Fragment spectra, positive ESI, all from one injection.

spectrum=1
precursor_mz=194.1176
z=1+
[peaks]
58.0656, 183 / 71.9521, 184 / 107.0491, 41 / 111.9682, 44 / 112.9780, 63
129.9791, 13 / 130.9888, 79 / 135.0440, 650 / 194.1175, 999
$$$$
Likely formula C11H16NO2 ([M]+, ion C11H16NO2+). (p = 0.81). Eluted at 232 s.
Possible structures for C11H16NO2 [M]+ (probability): (4-carboxyphenyl)methyl-trimethylazanium, C[N+](C)(C)Cc1ccc(C(=O)O)cc1 0.48 | (3-carboxyphenyl)methyl-trimethylazanium, C[N+](C)(C)Cc1cccc(C(=O)O)c1 0.03 | something else 0.49
Peak assignments: m/z 58.0656 C3H8N+ | m/z 107.0491 C7H7O+ (loss of C4H9NO) | m/z 135.0440 C8H7O2+ (loss of C3H9N) | m/z 194.1175 C11H16NO2+ (precursor)

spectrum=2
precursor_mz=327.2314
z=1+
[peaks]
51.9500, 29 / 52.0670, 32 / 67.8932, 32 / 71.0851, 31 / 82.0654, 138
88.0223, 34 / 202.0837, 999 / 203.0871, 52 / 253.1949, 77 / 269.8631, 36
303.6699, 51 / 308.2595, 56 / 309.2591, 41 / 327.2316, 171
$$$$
The ion is C22H31O2+. A better scan would help confirm this. Eluted at 234 s.

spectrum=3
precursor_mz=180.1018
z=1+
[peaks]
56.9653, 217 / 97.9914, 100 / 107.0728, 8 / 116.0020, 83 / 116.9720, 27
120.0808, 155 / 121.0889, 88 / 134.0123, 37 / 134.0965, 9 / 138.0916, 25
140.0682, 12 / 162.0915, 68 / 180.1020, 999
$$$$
The ion is C10H14NO2+. Eluted at 235 s.

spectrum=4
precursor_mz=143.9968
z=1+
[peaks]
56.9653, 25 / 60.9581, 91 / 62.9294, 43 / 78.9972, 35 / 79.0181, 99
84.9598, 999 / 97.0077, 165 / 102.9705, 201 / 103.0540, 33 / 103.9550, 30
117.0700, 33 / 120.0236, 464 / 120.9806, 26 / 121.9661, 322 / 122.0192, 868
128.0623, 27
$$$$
Likely inorganic or metal-containing ion. A better scan would help confirm this. (p = 0.78). Eluted at 237 s.

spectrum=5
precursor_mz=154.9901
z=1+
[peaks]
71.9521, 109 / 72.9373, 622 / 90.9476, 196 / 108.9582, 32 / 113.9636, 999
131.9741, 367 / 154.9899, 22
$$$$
Likely inorganic or metal-containing ion. (p = 0.80). Eluted at 253 s.

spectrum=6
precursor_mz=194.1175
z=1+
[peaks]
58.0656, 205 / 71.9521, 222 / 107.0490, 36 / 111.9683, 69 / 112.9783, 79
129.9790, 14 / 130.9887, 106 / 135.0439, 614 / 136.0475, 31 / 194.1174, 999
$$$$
Likely formula C11H16NO2 ([M]+, ion C11H16NO2+). (p = 0.81). Eluted at 254 s.
Possible structures for C11H16NO2 [M]+ (probability): (4-carboxyphenyl)methyl-trimethylazanium, C[N+](C)(C)Cc1ccc(C(=O)O)cc1 0.48 | (3-carboxyphenyl)methyl-trimethylazanium, C[N+](C)(C)Cc1cccc(C(=O)O)c1 0.03 | something else 0.49
Peak assignments: m/z 58.0656 C3H8N+ | m/z 107.0490 C7H7O+ (loss of C4H9NO) | m/z 135.0439 C8H7O2+ (loss of C3H9N) | m/z 194.1174 C11H16NO2+ (precursor)

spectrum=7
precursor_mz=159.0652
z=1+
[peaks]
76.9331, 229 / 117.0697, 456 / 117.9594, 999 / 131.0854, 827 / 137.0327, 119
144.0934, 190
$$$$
Tentative composition C7H11O4+. A better scan would help confirm this. Eluted at 255 s.

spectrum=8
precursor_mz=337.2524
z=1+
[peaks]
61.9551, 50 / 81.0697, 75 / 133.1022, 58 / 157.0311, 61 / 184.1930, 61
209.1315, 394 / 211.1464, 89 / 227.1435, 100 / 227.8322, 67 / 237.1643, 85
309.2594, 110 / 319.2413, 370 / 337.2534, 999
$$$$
Tentative composition C24H33O+. (p = 0.77). Eluted at 263 s.
Peak assignments: m/z 81.0697 C6H9+ | m/z 209.1315 C16H17+ | m/z 227.1435 C16H19O+ | m/z 237.1643 C18H21+ | m/z 319.2413 C24H31+ (loss of H2O) | m/z 337.2534 C24H33O+ (precursor)

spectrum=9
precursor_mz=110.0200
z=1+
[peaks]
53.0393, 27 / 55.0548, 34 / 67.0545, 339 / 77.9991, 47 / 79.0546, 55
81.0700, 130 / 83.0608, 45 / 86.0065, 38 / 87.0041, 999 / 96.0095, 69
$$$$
Reads as magnesium adduct ion (MgC2H4N3O+). A better scan would help confirm this. (p = 0.90). Eluted at 263 s.

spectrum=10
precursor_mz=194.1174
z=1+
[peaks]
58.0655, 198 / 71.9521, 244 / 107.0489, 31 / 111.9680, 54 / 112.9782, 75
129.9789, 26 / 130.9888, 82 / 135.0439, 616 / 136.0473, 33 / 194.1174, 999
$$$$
Likely formula C11H16NO2 ([M]+, ion C11H16NO2+). (p = 0.81). Eluted at 265 s.
Possible structures for C11H16NO2 [M]+ (probability): (4-carboxyphenyl)methyl-trimethylazanium, C[N+](C)(C)Cc1ccc(C(=O)O)cc1 0.48 | (3-carboxyphenyl)methyl-trimethylazanium, C[N+](C)(C)Cc1cccc(C(=O)O)c1 0.03 | something else 0.49
Peak assignments: m/z 58.0655 C3H8N+ | m/z 107.0489 C7H7O+ (loss of C4H9NO) | m/z 135.0439 C8H7O2+ (loss of C3H9N) | m/z 194.1174 C11H16NO2+ (precursor)

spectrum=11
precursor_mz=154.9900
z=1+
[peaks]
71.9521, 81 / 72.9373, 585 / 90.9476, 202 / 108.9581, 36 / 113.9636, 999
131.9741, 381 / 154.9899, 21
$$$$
Likely inorganic or metal-containing ion. (p = 0.80). Eluted at 265 s.

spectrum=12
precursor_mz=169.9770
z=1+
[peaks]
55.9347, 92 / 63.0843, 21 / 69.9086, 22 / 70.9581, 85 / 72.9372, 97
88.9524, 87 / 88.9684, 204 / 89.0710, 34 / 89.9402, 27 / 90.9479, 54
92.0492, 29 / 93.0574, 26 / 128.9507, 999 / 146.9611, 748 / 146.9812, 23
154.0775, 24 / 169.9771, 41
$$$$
Likely inorganic or metal-containing ion. (p = 0.80). Eluted at 270 s.

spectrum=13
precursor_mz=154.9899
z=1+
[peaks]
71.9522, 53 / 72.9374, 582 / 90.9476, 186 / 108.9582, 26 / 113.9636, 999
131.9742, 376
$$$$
Likely inorganic or metal-containing ion. (p = 0.80). Eluted at 276 s.

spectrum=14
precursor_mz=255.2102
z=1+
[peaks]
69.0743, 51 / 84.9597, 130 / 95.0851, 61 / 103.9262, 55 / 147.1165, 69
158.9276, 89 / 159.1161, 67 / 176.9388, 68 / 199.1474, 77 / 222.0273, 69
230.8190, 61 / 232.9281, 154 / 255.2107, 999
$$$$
The ion is C19H27+. A better scan would help confirm this. Eluted at 279 s.

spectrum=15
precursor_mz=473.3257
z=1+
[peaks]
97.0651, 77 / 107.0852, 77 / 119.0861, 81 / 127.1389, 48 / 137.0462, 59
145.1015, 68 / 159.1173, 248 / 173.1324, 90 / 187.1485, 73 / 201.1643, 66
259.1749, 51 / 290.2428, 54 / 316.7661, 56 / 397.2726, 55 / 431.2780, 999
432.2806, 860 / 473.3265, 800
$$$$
Neutral losses: C3H6 to 431.2780. By mass alone: 173.1324 C13H17+, 159.1173 C12H15+, 145.1015 C11H13+, 119.0861 C9H11+, 107.0852 C8H11+, 97.0651 C6H9O+. No formula scored well. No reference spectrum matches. Eluted at 283 s.

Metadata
Organism: Rattus
Mass spectrometer: Q Exactive
Preparation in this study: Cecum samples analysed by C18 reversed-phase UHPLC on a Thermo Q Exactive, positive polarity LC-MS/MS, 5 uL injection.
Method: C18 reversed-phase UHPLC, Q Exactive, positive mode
Material: cecum
Data set: SEED - Rat Cecum
